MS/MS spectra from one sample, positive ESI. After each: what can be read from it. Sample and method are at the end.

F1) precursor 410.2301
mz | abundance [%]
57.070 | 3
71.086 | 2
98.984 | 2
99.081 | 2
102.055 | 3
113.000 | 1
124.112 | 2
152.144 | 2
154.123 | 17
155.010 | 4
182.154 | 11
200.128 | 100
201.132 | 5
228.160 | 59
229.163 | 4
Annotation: Ion formula probably C20H37KNO5+. This ion alone may not settle the call. Eluted at 199 s.
Annotated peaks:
154.123 C9H16NO+
182.154 C11H20NO+
200.128 C10H18NO3+
228.160 C12H22NO3+ (loss of C8H15KO2)

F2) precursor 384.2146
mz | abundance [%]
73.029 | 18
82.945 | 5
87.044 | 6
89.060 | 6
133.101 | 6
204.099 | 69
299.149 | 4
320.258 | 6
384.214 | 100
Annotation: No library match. Ranked ion formulas (unconfirmed): C16H35NO7P+, score 0.14. Small ions: 133.101 C10H13+, 89.060 C4H9O2+, 87.044 C4H7O2+, 73.029 C3H5O2+. Eluted at 203 s.

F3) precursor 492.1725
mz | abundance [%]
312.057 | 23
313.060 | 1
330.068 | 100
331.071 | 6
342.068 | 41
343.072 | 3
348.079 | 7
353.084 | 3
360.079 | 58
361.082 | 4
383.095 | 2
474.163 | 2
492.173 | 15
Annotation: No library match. Formula: undetermined. Eluted at 203 s.

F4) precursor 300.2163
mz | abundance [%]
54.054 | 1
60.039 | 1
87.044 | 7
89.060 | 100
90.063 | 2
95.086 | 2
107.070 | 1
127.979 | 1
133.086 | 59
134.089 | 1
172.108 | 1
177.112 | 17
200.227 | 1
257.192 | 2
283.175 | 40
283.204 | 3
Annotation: Likely formula C16H26O4 ([M+NH4]+, ion C16H30NO4+). A better scan would help confirm this. Eluted at 204 s.
Annotated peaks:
87.044 C4H7O2+

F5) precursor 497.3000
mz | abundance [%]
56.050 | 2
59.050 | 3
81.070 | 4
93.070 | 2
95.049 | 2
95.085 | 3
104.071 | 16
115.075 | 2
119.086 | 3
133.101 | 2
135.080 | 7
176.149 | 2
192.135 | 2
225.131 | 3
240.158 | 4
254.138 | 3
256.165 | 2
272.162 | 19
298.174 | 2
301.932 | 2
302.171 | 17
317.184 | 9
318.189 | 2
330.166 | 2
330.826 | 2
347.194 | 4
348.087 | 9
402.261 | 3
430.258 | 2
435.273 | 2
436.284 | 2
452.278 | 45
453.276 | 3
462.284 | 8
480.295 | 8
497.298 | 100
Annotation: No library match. Formula: undetermined. Precursor loses CH3NO to 452.278. Small ions: 135.080 C9H11O+, 133.101 C10H13+, 119.086 C9H11+, 104.071 C4H10NO2+, 95.085 C7H11+, 93.070 C7H9+, 81.070 C6H9+, 59.050 C3H7O+, 56.050 C3H6N+. Eluted at 198 s.

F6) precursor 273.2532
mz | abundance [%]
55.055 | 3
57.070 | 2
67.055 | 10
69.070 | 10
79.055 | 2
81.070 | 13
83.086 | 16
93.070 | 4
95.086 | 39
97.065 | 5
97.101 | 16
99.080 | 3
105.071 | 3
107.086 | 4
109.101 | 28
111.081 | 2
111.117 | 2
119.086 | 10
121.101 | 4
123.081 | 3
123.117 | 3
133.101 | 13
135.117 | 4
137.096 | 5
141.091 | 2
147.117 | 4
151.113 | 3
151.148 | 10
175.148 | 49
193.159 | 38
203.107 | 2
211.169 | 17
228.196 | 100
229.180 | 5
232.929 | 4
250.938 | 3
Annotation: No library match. Ranked ion formulas (unconfirmed): C15H33N2O2+, score 0.15. Precursor loses C2H7N to 228.196. Small ions: 151.148 C11H19+, 97.101 C7H13+, 83.086 C6H11+, 69.070 C5H9+, 67.055 C5H7+. Eluted at 199 s.

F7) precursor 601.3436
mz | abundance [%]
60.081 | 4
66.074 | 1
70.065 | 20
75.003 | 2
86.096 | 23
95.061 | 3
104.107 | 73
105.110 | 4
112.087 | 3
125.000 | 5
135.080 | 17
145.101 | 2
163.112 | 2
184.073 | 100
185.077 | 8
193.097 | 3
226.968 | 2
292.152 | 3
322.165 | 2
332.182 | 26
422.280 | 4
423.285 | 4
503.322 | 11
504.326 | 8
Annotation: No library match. Formula: undetermined. Small ions: 135.080 C9H11O+, 104.107 C5H14NO+, 86.096 C5H12N+, 70.065 C4H8N+. Often a marker: 104.107 (choline), 70.065 (proline immonium); isomers are possible. Eluted at 198 s.

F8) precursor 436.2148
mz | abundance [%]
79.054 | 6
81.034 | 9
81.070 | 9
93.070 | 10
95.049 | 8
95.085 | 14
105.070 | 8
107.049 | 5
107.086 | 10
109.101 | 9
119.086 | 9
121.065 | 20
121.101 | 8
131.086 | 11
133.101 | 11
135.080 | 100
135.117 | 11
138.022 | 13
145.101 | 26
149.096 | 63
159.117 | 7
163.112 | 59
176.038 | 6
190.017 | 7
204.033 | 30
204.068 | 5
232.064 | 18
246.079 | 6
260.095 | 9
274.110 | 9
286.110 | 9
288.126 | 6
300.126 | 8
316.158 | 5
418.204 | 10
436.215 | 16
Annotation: Ion formula probably C23H34NO5S+. Eluted at 203 s.
Annotated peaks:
79.054 C6H7+
81.034 C5H5O+
81.070 C6H9+
93.070 C7H9+
95.049 C6H7O+
95.085 C7H11+
105.070 C8H9+
107.049 C7H7O+
107.086 C8H11+
109.101 C8H13+
119.086 C9H11+
121.065 C8H9O+
121.101 C9H13+
131.086 C10H11+
133.101 C10H13+
135.080 C9H11O+
135.117 C10H15+
138.022 C3H8NO3S+
145.101 C11H13+
149.096 C10H13O+
159.117 C12H15+
163.112 C11H15O+
176.038 C6H10NO3S+
190.017 C6H8NO4S+
204.033 C7H10NO4S+
204.068 C8H14NO3S+
232.064 C9H14NO4S+
246.079 C10H16NO4S+ (loss of C13H18O)
260.095 C11H18NO4S+ (loss of C12H16O)
274.110 C12H20NO4S+ (loss of C11H14O)
286.110 C13H20NO4S+ (loss of C10H14O)
288.126 C13H22NO4S+ (loss of C10H12O)
300.126 C14H22NO4S+ (loss of C9H12O)
316.158 C15H26NO4S+ (loss of C8H8O)
418.204 C23H32NO4S+ (loss of H2O)
436.215 C23H34NO5S+ (precursor)

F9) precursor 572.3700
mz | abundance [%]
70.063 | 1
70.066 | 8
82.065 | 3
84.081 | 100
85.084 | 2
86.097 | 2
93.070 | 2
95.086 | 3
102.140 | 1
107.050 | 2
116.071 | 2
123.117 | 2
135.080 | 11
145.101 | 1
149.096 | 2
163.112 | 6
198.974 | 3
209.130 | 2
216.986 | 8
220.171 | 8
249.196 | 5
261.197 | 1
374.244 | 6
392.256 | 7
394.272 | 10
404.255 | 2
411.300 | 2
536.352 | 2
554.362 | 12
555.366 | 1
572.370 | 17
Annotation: Ion formula probably C30H55NO7P+. The call may need more than this one scan. Eluted at 200 s.
Annotated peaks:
70.066 C4H8N+
84.081 C5H10N+
135.080 C9H11O+
163.112 C11H15O+
374.244 C19H37NO4P+ (loss of C11H18O3)
392.256 C19H39NO5P+ (loss of C11H16O2)
394.272 C19H41NO5P+ (loss of C11H14O2)
554.362 C30H53NO6P+ (loss of H2O)
572.370 C30H55NO7P+ (precursor)

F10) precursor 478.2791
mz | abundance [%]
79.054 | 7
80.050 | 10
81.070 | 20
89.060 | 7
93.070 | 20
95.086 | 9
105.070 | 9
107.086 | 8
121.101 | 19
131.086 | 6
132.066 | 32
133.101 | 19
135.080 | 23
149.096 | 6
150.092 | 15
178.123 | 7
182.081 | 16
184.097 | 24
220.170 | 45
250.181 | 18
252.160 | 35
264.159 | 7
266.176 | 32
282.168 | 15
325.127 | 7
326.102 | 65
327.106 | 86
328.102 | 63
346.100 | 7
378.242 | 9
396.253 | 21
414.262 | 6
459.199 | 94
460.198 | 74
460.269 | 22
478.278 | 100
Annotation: Ion formula probably C26H40NO7+. The call may need more than this one scan. Eluted at 201 s.
Annotated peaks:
79.054 C6H7+
80.050 C5H6N+
81.070 C6H9+
93.070 C7H9+
95.086 C7H11+
105.070 C8H9+
107.086 C8H11+
121.101 C9H13+
131.086 C10H11+
132.066 C5H10NO3+
133.101 C10H13+
135.080 C9H11O+
149.096 C10H13O+
150.092 C9H12NO+
178.123 C11H16NO+
182.081 C9H12NO3+
184.097 C9H14NO3+
220.170 C14H22NO+
250.181 C15H24NO2+
252.160 C14H22NO3+
264.159 C15H22NO3+
266.176 C15H24NO3+
325.127 C16H21O7+ (loss of C10H19N)
378.242 C25H32NO2+ (loss of CH8O5)
396.253 C25H34NO3+ (loss of CH6O4)
414.262 C25H36NO4+ (loss of CH2O2 + H2O)
460.269 C26H38NO6+ (loss of H2O)
478.278 C26H40NO7+ (precursor)
Chance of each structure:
CC(=O)OC(C)C=CC(=O)NC1CC(C)C(CC=C(C)C=CC2OCCC3(CO3)C2O)OC1C as [M+H]+ (0.27)
CC(=CCC1OC(C)C(NC(=O)C=CC(C)O)CC1C)CCC1OC(CC(=O)O)CC2(CO2)C1O as [M+H-H2O]+ (0.03)
something else (0.70)

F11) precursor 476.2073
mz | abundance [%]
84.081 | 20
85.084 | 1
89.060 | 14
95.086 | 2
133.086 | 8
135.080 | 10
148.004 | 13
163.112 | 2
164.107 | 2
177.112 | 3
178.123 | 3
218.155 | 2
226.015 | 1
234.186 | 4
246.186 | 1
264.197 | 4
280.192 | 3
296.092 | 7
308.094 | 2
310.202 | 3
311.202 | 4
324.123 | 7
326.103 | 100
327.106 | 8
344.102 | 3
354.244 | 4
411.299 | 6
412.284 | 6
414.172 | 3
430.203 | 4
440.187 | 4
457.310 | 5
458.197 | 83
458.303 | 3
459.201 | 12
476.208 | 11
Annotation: Ion formula probably C23H35NNaO6S+. This ion alone may not settle the call. Eluted at 201 s.
Annotated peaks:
84.081 C5H10N+
135.080 C9H11O+
148.004 C2H7NNaO3S+
264.197 C16H26NO2+
296.092 C12H19NNaO4S+ (loss of C11H16O2)
324.123 C14H23NNaO4S+ (loss of C9H12O2)
326.103 C13H21NNaO5S+ (loss of C10H14O)
430.203 C22H33NNaO4S+ (loss of CH2O2)
458.197 C23H33NNaO5S+ (loss of H2O)
476.208 C23H35NNaO6S+ (precursor)

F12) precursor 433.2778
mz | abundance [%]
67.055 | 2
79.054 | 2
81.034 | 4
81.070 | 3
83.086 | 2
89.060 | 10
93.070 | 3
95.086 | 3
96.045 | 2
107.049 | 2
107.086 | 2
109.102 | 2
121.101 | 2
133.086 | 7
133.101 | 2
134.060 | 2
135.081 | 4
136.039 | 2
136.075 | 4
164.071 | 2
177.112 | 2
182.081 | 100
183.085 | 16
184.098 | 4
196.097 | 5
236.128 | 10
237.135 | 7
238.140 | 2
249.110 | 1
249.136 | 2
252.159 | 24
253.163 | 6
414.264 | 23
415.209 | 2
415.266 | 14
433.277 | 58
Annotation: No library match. Ranked ion formulas (unconfirmed): C21H38N4NaO4+, score 0.08. Small ions: 133.086 C6H13O3+, 89.060 C4H9O2+. Eluted at 202 s.

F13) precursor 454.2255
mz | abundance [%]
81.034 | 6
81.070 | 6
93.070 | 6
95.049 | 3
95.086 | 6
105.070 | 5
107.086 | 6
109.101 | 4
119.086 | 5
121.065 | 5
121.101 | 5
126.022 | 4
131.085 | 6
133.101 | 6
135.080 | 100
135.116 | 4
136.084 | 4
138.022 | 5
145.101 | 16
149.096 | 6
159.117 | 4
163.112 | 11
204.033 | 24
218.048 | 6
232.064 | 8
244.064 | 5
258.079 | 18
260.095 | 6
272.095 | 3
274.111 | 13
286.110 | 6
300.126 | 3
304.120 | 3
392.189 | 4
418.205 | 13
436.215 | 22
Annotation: Ion formula probably C23H36NO6S+. Eluted at 201 s.
Annotated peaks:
81.034 C5H5O+
81.070 C6H9+
93.070 C7H9+
95.086 C7H11+
105.070 C8H9+
107.086 C8H11+
109.101 C8H13+
119.086 C9H11+
121.065 C8H9O+
121.101 C9H13+
131.085 C10H11+
133.101 C10H13+
135.080 C9H11O+
135.116 C10H15+
138.022 C3H8NO3S+
145.101 C11H13+
149.096 C10H13O+
163.112 C11H15O+
204.033 C7H10NO4S+
218.048 C8H12NO4S+
232.064 C9H14NO4S+
244.064 C10H14NO4S+
258.079 C11H16NO4S+ (loss of C12H20O2)
260.095 C11H18NO4S+ (loss of C12H18O2)
274.111 C12H20NO4S+ (loss of C11H16O2)
286.110 C13H20NO4S+ (loss of C10H16O2)
392.189 C21H30NO4S+ (loss of C2H6O2)
418.205 C23H32NO4S+ (loss of 2 H2O)
436.215 C23H34NO5S+ (loss of H2O)

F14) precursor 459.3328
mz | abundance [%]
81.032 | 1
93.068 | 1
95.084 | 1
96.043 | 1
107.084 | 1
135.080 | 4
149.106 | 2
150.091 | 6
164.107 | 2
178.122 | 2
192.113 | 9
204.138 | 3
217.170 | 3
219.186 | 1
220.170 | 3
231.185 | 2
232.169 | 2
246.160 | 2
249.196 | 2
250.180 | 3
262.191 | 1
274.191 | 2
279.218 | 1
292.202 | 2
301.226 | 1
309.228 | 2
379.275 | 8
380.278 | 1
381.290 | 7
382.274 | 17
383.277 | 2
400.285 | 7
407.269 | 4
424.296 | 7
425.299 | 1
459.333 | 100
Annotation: Likely formula C26H42N4O3 ([M+H]+, ion C26H43N4O3+). Eluted at 200 s.
Annotated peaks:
135.080 C9H11O+
150.091 C9H12NO+
164.107 C10H14NO+
178.122 C11H16NO+
192.113 C10H14N3O+
204.138 C13H18NO+
217.170 C14H21N2+
219.186 C14H23N2+
220.170 C14H22NO+
231.185 C15H23N2+
232.169 C15H22NO+
246.160 C14H20N3O+
249.196 C15H25N2O+
250.180 C15H24NO2+
262.191 C15H24N3O+ (loss of C11H19NO2)
274.191 C16H24N3O+ (loss of C10H19NO2)
279.218 C15H27N4O+ (loss of C11H16O2)
292.202 C16H26N3O2+ (loss of C10H17NO)
301.226 C19H29N2O+ (loss of C7H14N2O2)
309.228 C16H29N4O2+ (loss of C10H14O)
379.275 C25H35N2O+ (loss of CH8N2O2)
381.290 C25H37N2O+ (loss of CH6N2O2)
382.274 C25H36NO2+ (loss of CH7N3O)
400.285 C25H38NO3+ (loss of CH5N3)
424.296 C26H38N3O2+ (loss of H2O + NH3)
459.333 C26H43N4O3+ (precursor)

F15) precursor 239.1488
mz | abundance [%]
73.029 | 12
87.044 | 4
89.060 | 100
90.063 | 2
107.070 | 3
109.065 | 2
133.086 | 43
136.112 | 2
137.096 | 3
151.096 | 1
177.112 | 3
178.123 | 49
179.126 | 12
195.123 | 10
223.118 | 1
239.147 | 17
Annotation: Likely pentaethylene glycol, OCCOCCOCCOCCOCCO (C10H22O6, [M+H]+). Eluted at 198 s.
Annotated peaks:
73.029 C3H5O2+ (loss of C7H18O4)
89.060 C4H9O2+ (loss of C6H14O4)
133.086 C6H13O3+ (loss of C4H10O3)
195.123 C8H19O5+ (loss of C2H4O)
239.147 C10H23O6+ (precursor)
Chance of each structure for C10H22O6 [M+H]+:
pentaethylene glycol, OCCOCCOCCOCCOCCO (0.85)
something else (0.15)

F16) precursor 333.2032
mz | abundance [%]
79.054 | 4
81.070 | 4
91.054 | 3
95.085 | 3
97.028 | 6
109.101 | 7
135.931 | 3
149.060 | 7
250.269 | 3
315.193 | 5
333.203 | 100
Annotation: A weak lead: FA 18:3;O2, C18H30O4, [M+Na]+. Eluted at 196 s.
Annotated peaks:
79.054 C6H7+
81.070 C6H9+
91.054 C7H7+
95.085 C7H11+
97.028 C5H5O2+
109.101 C8H13+
149.060 C9H9O2+ (loss of C9H21NaO2)
315.193 C18H28NaO3+ (loss of H2O)
333.203 C18H30NaO4+ (precursor)

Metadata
Source given for the study: environmental samples
MS platform: Q Exactive
Preparation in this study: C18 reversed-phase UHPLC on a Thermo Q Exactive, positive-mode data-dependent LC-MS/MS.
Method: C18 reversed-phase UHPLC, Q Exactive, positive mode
Dataset: EMP 500 Metabolomics
Tags: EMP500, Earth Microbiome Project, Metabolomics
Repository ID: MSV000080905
